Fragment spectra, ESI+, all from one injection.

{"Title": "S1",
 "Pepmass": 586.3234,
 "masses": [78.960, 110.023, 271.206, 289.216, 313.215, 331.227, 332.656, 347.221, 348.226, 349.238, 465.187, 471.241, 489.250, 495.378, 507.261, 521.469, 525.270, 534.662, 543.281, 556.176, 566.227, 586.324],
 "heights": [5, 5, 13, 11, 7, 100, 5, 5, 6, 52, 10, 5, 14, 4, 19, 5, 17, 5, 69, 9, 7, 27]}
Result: Tentative composition C29H48NO11+. Energy setting: 10.
Peak assignments: 586.324 C29H48NO11+ (precursor); 543.281 C27H43O11+ (loss of C2H5N); 525.270 C27H41O10+ (loss of C2H7NO); 489.250 C27H37O8+ (loss of C2H11NO3); 349.238 C21H33O4+; 331.227 C21H31O3+; 289.216 C19H29O2+; 271.206 C19H27O+

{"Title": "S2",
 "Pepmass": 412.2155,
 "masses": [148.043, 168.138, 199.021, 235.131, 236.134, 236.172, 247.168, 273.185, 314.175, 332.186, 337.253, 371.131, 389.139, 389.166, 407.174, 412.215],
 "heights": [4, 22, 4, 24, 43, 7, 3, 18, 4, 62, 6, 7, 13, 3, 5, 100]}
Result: Ion formula C15H35NNaO10+; adduct and structure open. This ion alone may not settle the call. Energy setting: 10.

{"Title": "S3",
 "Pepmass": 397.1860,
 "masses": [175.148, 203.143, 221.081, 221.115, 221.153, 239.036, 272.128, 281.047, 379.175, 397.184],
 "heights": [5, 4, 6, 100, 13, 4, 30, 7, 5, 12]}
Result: Tentative composition C20H29O8+. Energy setting: 20.

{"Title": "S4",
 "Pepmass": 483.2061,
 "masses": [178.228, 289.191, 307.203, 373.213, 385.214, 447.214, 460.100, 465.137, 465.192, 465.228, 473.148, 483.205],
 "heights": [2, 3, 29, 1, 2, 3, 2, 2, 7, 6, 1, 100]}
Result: Tentative formulas, best first: C25H31N4O4S+ (35% of fragment height). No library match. Energy setting: 10.

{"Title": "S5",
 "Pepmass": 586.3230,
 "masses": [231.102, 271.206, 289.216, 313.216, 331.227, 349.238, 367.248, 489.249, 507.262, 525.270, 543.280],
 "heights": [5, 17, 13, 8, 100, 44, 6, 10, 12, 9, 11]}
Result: Tentative composition C29H48NO11+. Energy setting: 15.
Peak assignments: 543.280 C27H43O11+ (loss of C2H5N); 525.270 C27H41O10+ (loss of C2H7NO); 489.249 C27H37O8+ (loss of C2H11NO3); 367.248 C21H35O5+; 349.238 C21H33O4+; 331.227 C21H31O3+; 313.216 C21H29O2+; 289.216 C19H29O2+; 271.206 C19H27O+; 231.102 C14H15O3+

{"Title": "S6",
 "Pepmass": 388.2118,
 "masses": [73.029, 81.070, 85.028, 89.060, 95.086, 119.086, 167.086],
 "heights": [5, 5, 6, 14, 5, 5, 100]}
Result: Tentative composition C22H30NO5+. Energy setting: 50.
Peak assignments: 167.086 C13H11+; 119.086 C9H11+; 95.086 C7H11+; 85.028 C4H5O2+; 81.070 C6H9+; 73.029 C3H5O2+

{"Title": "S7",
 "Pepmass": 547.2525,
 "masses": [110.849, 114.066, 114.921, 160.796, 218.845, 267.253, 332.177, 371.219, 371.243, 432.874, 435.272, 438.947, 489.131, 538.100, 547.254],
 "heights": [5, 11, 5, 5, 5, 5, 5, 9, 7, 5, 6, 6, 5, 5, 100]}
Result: Ion formula C27H40NaO10+; adduct and structure open. This ion alone may not settle the call. Energy setting: 15.

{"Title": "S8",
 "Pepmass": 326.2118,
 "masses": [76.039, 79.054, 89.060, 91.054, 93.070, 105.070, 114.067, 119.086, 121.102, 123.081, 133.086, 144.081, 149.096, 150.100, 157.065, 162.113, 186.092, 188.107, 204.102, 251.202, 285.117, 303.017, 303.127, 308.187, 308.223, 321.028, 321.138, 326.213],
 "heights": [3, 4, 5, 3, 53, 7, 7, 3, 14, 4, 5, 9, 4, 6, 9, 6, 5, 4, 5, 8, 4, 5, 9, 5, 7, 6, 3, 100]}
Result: Tentative formulas, best first: C21H28NO2+ (56% of fragment height). If right, neutral C21H27NO2, [M+H]+. Assuming C21H28NO2+: fragment formulas: 204.102 C12H14NO2+, 188.107 C12H14NO+, 186.092 C12H12NO+, 157.065 C11H9O+, 149.096 C10H13O+, 144.081 C10H10N+, 123.081 C8H11O+, 121.102 C9H13+, 119.086 C9H11+, 105.070 C8H9+, 93.070 C7H9+, 91.054 C7H7+, 79.054 C6H7+, 76.039 C2H6NO2+. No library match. Energy setting: 20.

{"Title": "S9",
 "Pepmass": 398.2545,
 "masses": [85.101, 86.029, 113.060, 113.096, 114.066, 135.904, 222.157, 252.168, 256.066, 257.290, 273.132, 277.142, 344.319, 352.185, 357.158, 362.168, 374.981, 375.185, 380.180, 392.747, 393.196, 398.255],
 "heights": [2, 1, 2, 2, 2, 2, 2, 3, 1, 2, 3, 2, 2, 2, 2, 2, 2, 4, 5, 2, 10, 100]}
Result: Low-mass fragments fit 114.066 C4H8N3O+, 113.096 C7H13O+, 113.060 C6H9O2+, 85.101 C6H13+. No formula scored well. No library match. Energy setting: 15.

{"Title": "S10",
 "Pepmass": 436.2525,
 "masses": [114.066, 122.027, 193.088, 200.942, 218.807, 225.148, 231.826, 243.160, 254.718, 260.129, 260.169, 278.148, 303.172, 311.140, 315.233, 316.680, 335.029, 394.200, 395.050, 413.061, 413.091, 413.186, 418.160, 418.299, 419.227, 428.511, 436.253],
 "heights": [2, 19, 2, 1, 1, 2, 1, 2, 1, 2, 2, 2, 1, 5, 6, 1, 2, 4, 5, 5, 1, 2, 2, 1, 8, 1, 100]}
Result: Tentative composition C24H38NO4S+. Energy setting: 10.

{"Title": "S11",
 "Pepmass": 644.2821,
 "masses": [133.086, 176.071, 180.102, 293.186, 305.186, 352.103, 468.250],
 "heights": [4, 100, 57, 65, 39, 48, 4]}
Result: Tentative formulas, best first: C32H42N3O11+ (100% of fragment height). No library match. Energy setting: 20.

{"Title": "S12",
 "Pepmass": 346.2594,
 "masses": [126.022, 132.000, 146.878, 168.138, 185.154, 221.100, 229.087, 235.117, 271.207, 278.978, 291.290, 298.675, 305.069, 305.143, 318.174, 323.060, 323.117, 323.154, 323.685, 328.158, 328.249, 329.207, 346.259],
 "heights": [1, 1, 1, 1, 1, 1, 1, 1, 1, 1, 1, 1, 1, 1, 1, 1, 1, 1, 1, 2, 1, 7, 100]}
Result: Neutral losses: H2O to 328.249. Low-mass fragments fit 168.138 C10H18NO+. No formula scored well. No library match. Energy setting: 10.

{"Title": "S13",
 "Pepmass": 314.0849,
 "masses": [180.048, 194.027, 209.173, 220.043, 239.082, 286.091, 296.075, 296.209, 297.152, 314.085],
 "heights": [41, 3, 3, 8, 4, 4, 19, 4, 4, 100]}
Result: Tentative composition C17H16NO3S+. Energy setting: 15.
Peak assignments: 314.085 C17H16NO3S+ (precursor); 296.075 C17H14NO2S+ (loss of H2O); 286.091 C16H16NO2S+ (loss of CO); 220.043 C11H10NO2S+ (loss of C6H6O); 194.027 C9H8NO2S+; 180.048 C9H10NOS+

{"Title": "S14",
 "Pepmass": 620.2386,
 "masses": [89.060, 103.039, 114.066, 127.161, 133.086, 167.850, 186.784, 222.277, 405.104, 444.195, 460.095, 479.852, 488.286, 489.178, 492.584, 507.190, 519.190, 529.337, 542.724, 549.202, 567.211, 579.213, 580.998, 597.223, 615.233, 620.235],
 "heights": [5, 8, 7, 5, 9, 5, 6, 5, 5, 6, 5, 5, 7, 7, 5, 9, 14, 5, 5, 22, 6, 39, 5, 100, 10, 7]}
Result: Low-mass fragments fit 133.086 C6H13O3+, 114.066 C4H8N3O+, 103.039 C4H7O3+, 89.060 C4H9O2+. No formula scored well. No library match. Energy setting: 15.

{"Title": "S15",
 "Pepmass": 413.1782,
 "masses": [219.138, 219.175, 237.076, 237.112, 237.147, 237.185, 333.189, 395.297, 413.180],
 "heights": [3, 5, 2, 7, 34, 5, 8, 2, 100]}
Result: Likely formula C18H30O9 ([M+Na]+, ion C18H30NaO9+). Energy setting: 10.
Peak assignments: 413.180 C18H30NaO9+ (precursor); 237.185 C15H25O2+; 237.147 C12H22NaO3+; 237.112 C13H17O4+; 219.175 C15H23O+; 219.138 C14H19O2+

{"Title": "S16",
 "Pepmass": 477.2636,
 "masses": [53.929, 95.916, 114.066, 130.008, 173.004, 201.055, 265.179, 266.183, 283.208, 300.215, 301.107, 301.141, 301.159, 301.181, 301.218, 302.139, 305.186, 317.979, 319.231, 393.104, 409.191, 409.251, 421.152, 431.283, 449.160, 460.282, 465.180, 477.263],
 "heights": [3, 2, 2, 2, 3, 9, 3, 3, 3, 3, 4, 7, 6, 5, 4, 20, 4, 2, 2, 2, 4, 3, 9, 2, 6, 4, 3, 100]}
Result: Tentative composition C22H41N2O7S+. A better scan would help confirm this. Energy setting: 15.

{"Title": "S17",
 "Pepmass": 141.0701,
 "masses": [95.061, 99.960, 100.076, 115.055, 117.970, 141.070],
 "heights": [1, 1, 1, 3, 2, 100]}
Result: Tentative composition C11H9+. Energy setting: 20.

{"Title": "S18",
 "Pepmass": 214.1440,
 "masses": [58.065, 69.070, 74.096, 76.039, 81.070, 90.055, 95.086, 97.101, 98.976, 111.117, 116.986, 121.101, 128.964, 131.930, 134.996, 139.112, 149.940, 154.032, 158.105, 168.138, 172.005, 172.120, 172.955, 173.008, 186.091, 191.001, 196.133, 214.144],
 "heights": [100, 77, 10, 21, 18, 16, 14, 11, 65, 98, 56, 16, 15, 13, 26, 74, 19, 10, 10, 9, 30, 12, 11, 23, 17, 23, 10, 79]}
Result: Likely formula C11H19NO3 ([M+H]+, ion C11H20NO3+). Energy setting: 20.
Peak assignments: 214.144 C11H20NO3+ (precursor); 196.133 C11H18NO2+ (loss of H2O); 168.138 C10H18NO+ (loss of CH2O2); 139.112 C9H15O+ (loss of C2H5NO2); 121.101 C9H13+ (loss of C2H7NO3); 111.117 C8H15+; 97.101 C7H13+; 95.086 C7H11+; 90.055 C3H8NO2+; 81.070 C6H9+; 76.039 C2H6NO2+; 74.096 C4H12N+; 69.070 C5H9+; 58.065 C3H8N+

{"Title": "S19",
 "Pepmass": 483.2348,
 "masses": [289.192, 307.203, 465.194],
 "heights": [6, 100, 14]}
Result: Neutral losses: C6H8O6 to 307.203. Tentative formulas, best first: C23H35N2O9+ (67% of fragment height). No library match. Energy setting: 15.

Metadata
Source given for the study: Homo sapiens
Dataset: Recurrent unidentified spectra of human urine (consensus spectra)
